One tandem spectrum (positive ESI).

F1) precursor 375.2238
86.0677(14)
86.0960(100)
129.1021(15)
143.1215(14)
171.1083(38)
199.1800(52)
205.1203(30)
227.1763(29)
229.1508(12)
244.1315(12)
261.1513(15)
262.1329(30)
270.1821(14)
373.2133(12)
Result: Ion formula probably C16H31N4O6+. Estimated probability 0.54. Observed at 1.1 min.
Fragment ions: 244.1315 = C15H18NO2+; 227.1763 = C12H23N2O2+; 199.1800 = C11H23N2O+; 129.1021 = C6H13N2O+; 86.0960 = C5H12N+
Possible structures for C16H30N4O6 [M+H]+ (probability): Ile-Lys-Asp, CCC(C)C(N)C(=O)NC(CCCCN)C(=O)NC(CC(=O)O)C(=O)O 0.06; CC(C)CC(N)C(=O)NCC(=O)NC(CO)C(=O)NC(C(=O)O)C(C)C (in silico) 0.05; not listed 0.89

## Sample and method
Study organism: Homo sapiens
Instrument: maXis
Run details: method: C18 reverse phase, positive ESI, maXis Impact HD; extract: SPE, 100% methanol elution; setting: aerobic; material: culture supernatant; medium: brain heart infusion broth; strain: Staphylococcus epidermidis BCM0060
Project: HMP cultures full set
MassIVE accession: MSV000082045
